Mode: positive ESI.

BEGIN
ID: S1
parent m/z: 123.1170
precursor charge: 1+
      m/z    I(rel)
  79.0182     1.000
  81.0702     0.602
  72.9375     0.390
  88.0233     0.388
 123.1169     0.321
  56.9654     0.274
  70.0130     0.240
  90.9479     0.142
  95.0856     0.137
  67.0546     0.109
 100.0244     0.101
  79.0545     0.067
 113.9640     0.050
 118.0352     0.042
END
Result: Ion formula probably C9H15+. Some main peaks are unassigned, so the spectrum may be mixed. tR 4.8 min.

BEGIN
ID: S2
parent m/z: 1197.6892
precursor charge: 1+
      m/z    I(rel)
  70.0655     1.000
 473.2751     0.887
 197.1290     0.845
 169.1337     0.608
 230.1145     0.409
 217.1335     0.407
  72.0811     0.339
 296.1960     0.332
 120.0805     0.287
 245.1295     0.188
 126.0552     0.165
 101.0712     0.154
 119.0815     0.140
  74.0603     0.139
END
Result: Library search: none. Formula: undetermined. Low-mass fragments fit 169.1337 C9H17N2O+, 126.0552 C6H8NO2+, 120.0805 C8H10N+, 119.0815 C4H11N2O2+, 101.0712 C4H9N2O+, 74.0603 C3H8NO+, 72.0811 C4H10N+, 70.0655 C4H8N+. tR 4.0 min.

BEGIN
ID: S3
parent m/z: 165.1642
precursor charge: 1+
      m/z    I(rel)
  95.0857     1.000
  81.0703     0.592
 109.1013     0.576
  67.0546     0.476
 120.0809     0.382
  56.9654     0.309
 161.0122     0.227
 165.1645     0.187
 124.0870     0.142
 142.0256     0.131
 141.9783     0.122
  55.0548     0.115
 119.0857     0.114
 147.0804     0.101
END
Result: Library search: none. Ranked ion formulas (unconfirmed): C12H21+, score 0.77. If C12H21+: peaks explained: 109.1013 C8H13+, 95.0857 C7H11+, 81.0703 C6H9+, 67.0546 C5H7+, 55.0548 C4H7+. Precursor loses C4H8 to 109.1013. tR 4.6 min.

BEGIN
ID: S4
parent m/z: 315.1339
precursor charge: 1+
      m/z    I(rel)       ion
 203.0815     1.000 C11H11N2O2+
 157.0764     0.206 C10H9N2+
  85.0650     0.113  C5H9O+
  57.0706     0.092   C4H9+
 315.1346     0.084 C17H19N2O4+ precursor
  91.8662     0.074
 282.2773     0.051
 153.0325     0.051
  98.9487     0.047
  90.0690     0.046
 106.8774     0.046
  50.9562     0.042
END
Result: Ion formula probably C17H19N2O4+. tR 4.2 min.

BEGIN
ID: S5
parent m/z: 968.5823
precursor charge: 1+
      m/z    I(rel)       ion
 473.2761     1.000
  70.0655     0.983  C4H8N+
  72.0811     0.859 C4H10N+
 298.1765     0.542 C14H24N3O4+
 197.1287     0.476 C10H17N2O2+
 217.1339     0.376 C13H17N2O+
 169.1337     0.372 C9H17N2O+
 120.0809     0.350 C8H10N+
 199.1076     0.325 C9H15N2O3+
 397.2446     0.323
 296.1970     0.237 C15H26N3O3+
 171.1132     0.217 C8H15N2O2+
 126.0550     0.197 C6H8NO2+
 245.1291     0.195 C14H17N2O2+
END
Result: Tentatively CC(C)CC(NC(=O)C(Cc1ccccc1)NC(=O)C1CCCN1C(=O)C1CCCN1C(=O)C(NC(=O)C(NC(=O)C(NC(=O)C1CCCN1C(=O)C(N)C(C)O)C(C)C)C(C)C)C(C)C)C(=O)O or a related isomer (C49H77N9O11, [M+H]+). Likely class: Polypeptides. tR 4.1 min.
Possible structures for C49H77N9O11 [M+H]+ (probability): CC(C)CC(NC(=O)C(Cc1ccccc1)NC(=O)C1CCCN1C(=O)C1CCCN1C(=O)C(NC(=O)C(NC(=O)C(NC(=O)C1CCCN1C(=O)C(N)C(C)O)C(C)C)C(C)C)C(C)C)C(=O)O, p=0.29; other, p=0.71

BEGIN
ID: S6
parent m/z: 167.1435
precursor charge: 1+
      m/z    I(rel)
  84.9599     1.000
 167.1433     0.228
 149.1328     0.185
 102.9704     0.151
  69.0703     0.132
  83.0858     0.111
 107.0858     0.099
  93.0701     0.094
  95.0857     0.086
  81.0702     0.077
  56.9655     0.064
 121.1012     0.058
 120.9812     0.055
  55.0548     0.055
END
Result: The ion is C11H19O+. Some main peaks are unassigned, so the spectrum may be mixed. tR 4.4 min.

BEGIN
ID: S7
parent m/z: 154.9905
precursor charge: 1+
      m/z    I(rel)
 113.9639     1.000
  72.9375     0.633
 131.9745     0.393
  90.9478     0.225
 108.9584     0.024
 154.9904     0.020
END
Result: Likely inorganic or metal-containing ion. tR 4.9 min.

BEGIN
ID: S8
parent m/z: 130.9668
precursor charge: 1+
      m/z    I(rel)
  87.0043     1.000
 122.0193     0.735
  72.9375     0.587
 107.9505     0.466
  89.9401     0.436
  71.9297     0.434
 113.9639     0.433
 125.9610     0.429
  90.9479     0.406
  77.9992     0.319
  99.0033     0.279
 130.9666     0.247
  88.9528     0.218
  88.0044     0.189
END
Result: Reads as iron adduct ion (FeC2H5NO2+). tR 4.5 min.

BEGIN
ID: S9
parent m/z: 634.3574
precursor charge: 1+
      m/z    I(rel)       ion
  86.0966     1.000 C5H12N+
  70.0655     0.247  C4H8N+
 590.3685     0.193 C29H48N7O6+ (CO2 lost)
 443.2974     0.176 C20H39N6O5+
 305.1606     0.136
 175.1191     0.121 C6H15N4O2+
 253.1658     0.111
 128.1070     0.086 C7H14NO+
 112.0869     0.080 C5H10N3+
 156.1136     0.050 C7H14N3O+
 271.1780     0.048
 115.0866     0.043 C5H11N2O+
 591.3660     0.038
 158.0926     0.038
END
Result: Ion C30H48N7O8+, likely [M+H]+ of C30H47N7O8; structure open. Likely class: Carboxylic acids and derivatives. tR 3.9 min.

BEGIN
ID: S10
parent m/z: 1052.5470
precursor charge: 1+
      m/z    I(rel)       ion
  70.0655     1.000  C4H8N+
 227.1029     0.849 C10H15N2O4+
 120.0809     0.497 C8H10N+
 217.1340     0.423 C13H17N2O+
 199.1077     0.412 C9H15N2O3+
 326.1715     0.245
 245.1287     0.226 C14H17N2O2+
 219.1493     0.223 C13H19N2O+
  72.0812     0.210 C4H10N+
 169.0971     0.173 C8H13N2O2+
 491.2497     0.157
 247.1444     0.149 C14H19N2O2+
 166.0865     0.113 C9H12NO2+
 141.1022     0.110 C7H13N2O+
END
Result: Tentatively CC(NC(=O)C(NC(=O)C(N)Cc1ccccc1)C(C)C)C(=O)N1CCCC1C(=O)NC(Cc1ccccc1)C(=O)N1CCCC1C(=O)NC(CCC(=O)O)C(=O)NC(C(=O)NC(Cc1ccccc1)C(=O)O)C(C)C or a related isomer (C55H73N9O12, [M+H]+). Likely class: Carboxylic acids and derivatives. tR 4.2 min.
Possible structures for C55H73N9O12 [M+H]+ (probability): CC(NC(=O)C(NC(=O)C(N)Cc1ccccc1)C(C)C)C(=O)N1CCCC1C(=O)NC(Cc1ccccc1)C(=O)N1CCCC1C(=O)NC(CCC(=O)O)C(=O)NC(C(=O)NC(Cc1ccccc1)C(=O)O)C(C)C, p=0.64; other, p=0.36

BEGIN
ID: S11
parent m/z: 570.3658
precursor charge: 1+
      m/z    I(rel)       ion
 340.2025     1.000 C20H26N3O2+
  70.0655     0.255  C4H8N+
 312.2076     0.247 C19H26N3O+
 137.0709     0.149 C7H9N2O+
 341.2048     0.083
 570.3646     0.073 C31H48N5O5+ precursor
  86.0968     0.070 C5H12N+
 165.1388     0.067 C10H17N2+
 120.0811     0.063 C8H10N+
 215.1181     0.050 C13H15N2O+
 294.2875     0.028
 485.8233     0.026
END
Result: Ion formula probably C31H48N5O5+. Another ion of the same compound would help confirm this. tR 3.9 min.

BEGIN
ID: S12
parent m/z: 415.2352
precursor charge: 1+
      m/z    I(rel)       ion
  70.0656     1.000  C4H8N+
 183.1495     0.755 C10H19N2O+
 211.1444     0.293 C11H19N2O2+
 188.0710     0.192 C11H10NO2+
  86.0968     0.156 C5H12N+
 318.1819     0.116 C17H24N3O3+ (C5H7NO lost)
 205.0966     0.108 C11H13N2O2+
 415.2336     0.084 C22H31N4O4+ precursor
 159.0919     0.054 C10H11N2+
 184.1527     0.028
 301.9235     0.025
  71.0692     0.022
END
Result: Tentatively CCC(C)C(NC(=O)C1CCCN1)C(=O)NC(Cc1c[nH]c2ccccc12)C(=O)O or a related isomer (C22H30N4O4, [M+H]+). tR 4.5 min.
Possible structures for C22H30N4O4 [M+H]+ (probability): CC(C)CC(NC(=O)C1CCCN1)C(=O)NC(Cc1c[nH]c2ccccc12)C(=O)O, p=0.23; CCC(C)C(NC(=O)C1CCCN1)C(=O)NC(Cc1c[nH]c2ccccc12)C(=O)O, p=0.10; other, p=0.67

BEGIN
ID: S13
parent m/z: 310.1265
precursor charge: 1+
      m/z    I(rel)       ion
 141.0160     1.000 C4H6NaO4+
 263.1259     0.660
 123.1170     0.551  C9H15+
 310.1256     0.293 C13H21NNaO6+ precursor
  81.0703     0.149   C6H9+
 285.1381     0.073
 264.1281     0.043
 265.1047     0.036
 250.7844     0.031
 149.0120     0.029
 225.8719     0.029
  62.9537     0.028
  76.0209     0.026
  53.0603     0.026
END
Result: Ion formula probably C13H21NNaO6+. tR 4.8 min.

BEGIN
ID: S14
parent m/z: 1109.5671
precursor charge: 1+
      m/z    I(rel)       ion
  70.0655     1.000  C4H8N+
 227.1030     0.918 C10H15N2O4+
 120.0810     0.608 C8H10N+
 217.1337     0.449 C13H17N2O+
 219.1495     0.310 C13H19N2O+
 199.1076     0.307 C9H15N2O3+
 245.1287     0.260 C14H17N2O2+
 326.1700     0.253
 247.1449     0.176 C14H19N2O2+
 169.0973     0.165 C8H13N2O2+
 223.1079     0.114 C11H15N2O3+
  72.0811     0.111 C4H10N+
 141.1022     0.095 C7H13N2O+
 843.2485     0.048
END
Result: Tentatively CC(NC(=O)C(NC(=O)C(N)Cc1ccccc1)C(C)C)C(=O)N1CCCC1C(=O)NC(Cc1ccccc1)C(=O)N1CCCC1C(=O)NC(CCC(=O)O)C(=O)NC(C(=O)NC(Cc1ccccc1)C(=O)NCC(=O)O)C(C)C or a related isomer (C57H76N10O13, [M+H]+). Likely class: Polypeptides. tR 4.1 min.
Possible structures for C57H76N10O13 [M+H]+ (probability): CC(NC(=O)C(NC(=O)C(N)Cc1ccccc1)C(C)C)C(=O)N1CCCC1C(=O)NC(Cc1ccccc1)C(=O)N1CCCC1C(=O)NC(CCC(=O)O)C(=O)NC(C(=O)NC(Cc1ccccc1)C(=O)NCC(=O)O)C(C)C, p=0.22; other, p=0.78

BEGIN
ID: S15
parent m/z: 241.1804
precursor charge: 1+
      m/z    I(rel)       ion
  71.0859     1.000  C5H11+
  99.0806     0.991 C6H11O+
 205.1590     0.321 C14H21O+ (2 H2O lost)
 223.1691     0.268 C14H23O2+ (H2O lost)
 107.0856     0.165  C8H11+
  57.0704     0.131   C4H9+
 149.0961     0.117
 187.1481     0.091 C14H19+ (3 H2O lost)
  79.0545     0.090   C6H7+
 121.1014     0.080  C9H13+
 163.1485     0.078 C12H19+ (C2H6O3 lost)
 109.0649     0.078  C7H9O+
  81.0701     0.076   C6H9+
 135.0803     0.064
END
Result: Tentatively the lipid FA 14:2;O (C14H24O3, [M+H]+). tR 4.4 min.

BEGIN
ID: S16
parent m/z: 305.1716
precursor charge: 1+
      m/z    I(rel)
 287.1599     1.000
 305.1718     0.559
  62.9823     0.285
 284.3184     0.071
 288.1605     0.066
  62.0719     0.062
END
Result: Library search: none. Ranked ion formulas (unconfirmed): C13H25N2O6+, score 0.73. Top candidate: [M+H]+ of C13H24N2O6. Precursor loses H2O to 287.1599. tR 4.9 min.

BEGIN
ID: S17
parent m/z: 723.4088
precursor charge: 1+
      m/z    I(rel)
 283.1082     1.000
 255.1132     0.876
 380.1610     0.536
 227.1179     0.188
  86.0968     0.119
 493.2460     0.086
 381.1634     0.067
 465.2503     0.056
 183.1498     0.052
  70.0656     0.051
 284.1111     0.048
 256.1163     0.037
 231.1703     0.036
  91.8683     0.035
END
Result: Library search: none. Formula: undetermined. Low-mass fragments fit 86.0968 C5H12N+, 70.0656 C4H8N+. tR 4.7 min.

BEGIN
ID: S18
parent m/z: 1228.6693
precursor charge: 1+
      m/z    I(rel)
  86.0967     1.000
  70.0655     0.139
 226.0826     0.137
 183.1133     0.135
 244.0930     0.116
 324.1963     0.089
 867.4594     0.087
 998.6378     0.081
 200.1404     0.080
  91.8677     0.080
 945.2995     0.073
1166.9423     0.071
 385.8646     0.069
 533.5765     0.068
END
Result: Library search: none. Formula: undetermined. Low-mass fragments fit 86.0967 C5H12N+, 70.0655 C4H8N+. tR 4.0 min.

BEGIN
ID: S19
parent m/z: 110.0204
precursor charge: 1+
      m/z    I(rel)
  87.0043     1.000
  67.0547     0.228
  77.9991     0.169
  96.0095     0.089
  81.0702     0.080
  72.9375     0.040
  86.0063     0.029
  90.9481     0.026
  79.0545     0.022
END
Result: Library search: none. Formula: undetermined. tR 4.4 min.

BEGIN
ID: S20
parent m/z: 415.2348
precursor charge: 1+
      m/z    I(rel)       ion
  70.0655     1.000  C4H8N+
 183.1494     0.697 C10H19N2O+
 211.1443     0.292 C11H19N2O2+
  86.0965     0.159 C5H12N+
 188.0708     0.156 C11H10NO2+
 205.0971     0.134 C11H13N2O2+
 318.1812     0.075 C17H24N3O3+ (C5H7NO lost)
 415.2339     0.052 C22H31N4O4+ precursor
  72.0811     0.045 C4H10N+
 159.0920     0.043 C10H11N2+
 184.1523     0.033
  91.8662     0.025
 120.0811     0.024
 413.7033     0.020
END
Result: Tentatively CCC(C)C(NC(=O)C1CCCN1)C(=O)NC(Cc1c[nH]c2ccccc12)C(=O)O or a related isomer (C22H30N4O4, [M+H]+). tR 4.0 min.
Possible structures for C22H30N4O4 [M+H]+ (probability): CC(C)CC(NC(=O)C1CCCN1)C(=O)NC(Cc1c[nH]c2ccccc12)C(=O)O, p=0.23; CCC(C)C(NC(=O)C1CCCN1)C(=O)NC(Cc1c[nH]c2ccccc12)C(=O)O, p=0.10; other, p=0.67

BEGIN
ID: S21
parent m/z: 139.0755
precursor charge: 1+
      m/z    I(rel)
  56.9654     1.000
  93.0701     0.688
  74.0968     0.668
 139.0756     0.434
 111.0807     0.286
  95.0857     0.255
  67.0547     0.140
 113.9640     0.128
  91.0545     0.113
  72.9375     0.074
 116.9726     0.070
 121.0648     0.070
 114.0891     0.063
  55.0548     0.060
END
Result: The ion is C8H11O2+. tR 4.8 min.

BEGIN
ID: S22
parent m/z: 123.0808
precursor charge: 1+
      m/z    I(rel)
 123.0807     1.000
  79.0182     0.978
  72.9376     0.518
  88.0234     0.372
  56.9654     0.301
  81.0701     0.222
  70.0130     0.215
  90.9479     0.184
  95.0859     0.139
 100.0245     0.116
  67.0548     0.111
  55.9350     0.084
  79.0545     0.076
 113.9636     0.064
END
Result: Ion C8H11O+, likely [M+H]+ of C8H10O; structure open. tR 4.5 min.

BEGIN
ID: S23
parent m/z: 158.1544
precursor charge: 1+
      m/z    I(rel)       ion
 158.1542     1.000 C9H20NO+ precursor
 102.0915     0.462 C5H12NO+ (C4H8 lost)
  57.0705     0.128   C4H9+
 128.9509     0.049
  55.9350     0.029
 125.0033     0.029
 117.9595     0.025
 146.9615     0.024
  90.9770     0.023
 135.9456     0.023
 106.9919     0.020
 116.1072     0.018
 153.9563     0.016
 117.0696     0.016
END
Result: The ion is C9H20NO+. This scan alone may not settle the call. tR 4.6 min.

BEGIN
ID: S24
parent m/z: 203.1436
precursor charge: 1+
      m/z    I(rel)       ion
 203.1436     1.000 C14H19O+ precursor
 147.0809     0.259 C10H11O+ (C4H8 lost)
 105.0702     0.148 C8H9+ (C6H10O lost)
 129.0697     0.139 C10H9+ (C4H10O lost)
 133.1017     0.111 C10H13+ (C4H6O lost)
  91.8678     0.105
 185.1326     0.104 C14H17+ (H2O lost)
 102.9926     0.072
 136.8335     0.071
 134.0333     0.063
  86.8740     0.059
END
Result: [M+H]+ of C14H18O; best candidate, uncertain: Jasminaldehyde, CCCCCC(C=O)=Cc1ccccc1. tR 4.7 min.
Possible structures for C14H18O [M+H]+ (probability): Jasminaldehyde, CCCCCC(C=O)=Cc1ccccc1, p=0.53; other, p=0.47

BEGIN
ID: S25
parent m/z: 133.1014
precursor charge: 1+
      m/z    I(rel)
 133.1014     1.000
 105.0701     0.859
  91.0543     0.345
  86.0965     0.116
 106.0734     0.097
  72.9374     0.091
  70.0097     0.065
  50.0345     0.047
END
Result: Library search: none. Formula: undetermined. Precursor loses C2H4 to 105.0701, C3H6 to 91.0543. Low-mass fragments fit 105.0701 C8H9+, 91.0543 C7H7+. tR 4.8 min.

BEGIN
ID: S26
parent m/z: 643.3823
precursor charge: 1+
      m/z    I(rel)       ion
  70.0655     1.000  C4H8N+
 183.1494     0.966 C10H19N2O+
 211.1443     0.565 C11H19N2O2+
 342.2391     0.534 C17H32N3O4+
 155.0816     0.500 C7H11N2O2+
 127.0867     0.464 C6H11N2O+
  86.0966     0.212 C5H12N+
 120.0809     0.172 C8H10N+
 284.1403     0.111 C16H18N3O2+
 217.1337     0.086 C13H17N2O+
 245.1862     0.078 C12H25N2O3+
 184.1531     0.060
 302.1500     0.052 C16H20N3O3+
 343.2424     0.051
END
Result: Tentatively CCC(C)C(NC(=O)C1CCCN1C(=O)C(Cc1ccccc1)NC(=O)C1CCCN1C(=O)CN)C(=O)NC(CC(C)C)C(=O)O or a related isomer (C33H50N6O7, [M+H]+). Likely class: Polypeptides. tR 3.8 min.
Possible structures for C33H50N6O7 [M+H]+ (probability): CCC(C)C(NC(=O)C(NC(=O)C1CCCN1C(=O)C(Cc1ccccc1)NC(=O)C1CCCN1C(=O)CN)C(C)CC)C(=O)O, p=0.20; CCC(C)C(NC(=O)C1CCCN1C(=O)C(Cc1ccccc1)NC(=O)C1CCCN1C(=O)CN)C(=O)NC(CC(C)C)C(=O)O, p=0.08; other, p=0.72

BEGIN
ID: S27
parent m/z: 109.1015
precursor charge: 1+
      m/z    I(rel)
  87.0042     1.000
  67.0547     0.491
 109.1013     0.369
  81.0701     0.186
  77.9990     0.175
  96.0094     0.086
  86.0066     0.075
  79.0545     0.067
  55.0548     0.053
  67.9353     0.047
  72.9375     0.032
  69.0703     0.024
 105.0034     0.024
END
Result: The ion is C8H13+. This scan alone may not settle the call. Some main peaks are unassigned, so the spectrum may be mixed. tR 4.4 min.

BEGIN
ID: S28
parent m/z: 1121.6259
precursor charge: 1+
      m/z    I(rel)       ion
  86.0967     1.000 C5H12N+
 136.0758     0.846 C8H10NO+
 233.1652     0.809 C14H21N2O+
 120.0809     0.761 C8H10N+
 261.1600     0.750 C15H21N2O2+
 169.1338     0.611 C9H17N2O+
  70.0655     0.438  C4H8N+
  72.0811     0.356 C4H10N+
 197.1286     0.308 C10H17N2O2+
 292.1295     0.244 C14H18N3O4+
 328.2237     0.226
 181.0970     0.212 C9H13N2O2+
 249.1600     0.203 C14H21N2O2+
 101.0710     0.184 C4H9N2O+
END
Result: Ion formula probably C56H85N10O14+. tR 4.0 min.

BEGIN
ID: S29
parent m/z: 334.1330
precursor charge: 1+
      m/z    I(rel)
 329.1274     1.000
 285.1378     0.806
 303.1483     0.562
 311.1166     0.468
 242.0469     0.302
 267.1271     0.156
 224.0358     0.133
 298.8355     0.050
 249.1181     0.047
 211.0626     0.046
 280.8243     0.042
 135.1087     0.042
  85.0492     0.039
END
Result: Likely metal adduct ion. tR 4.8 min.

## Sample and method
Organism: Pseudomonas psychrophila
Acquired on: Q Exactive
Preparation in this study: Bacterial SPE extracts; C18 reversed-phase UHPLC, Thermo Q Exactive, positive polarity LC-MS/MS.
This injection: method: C18 RP, positive, Q Exactive
Study: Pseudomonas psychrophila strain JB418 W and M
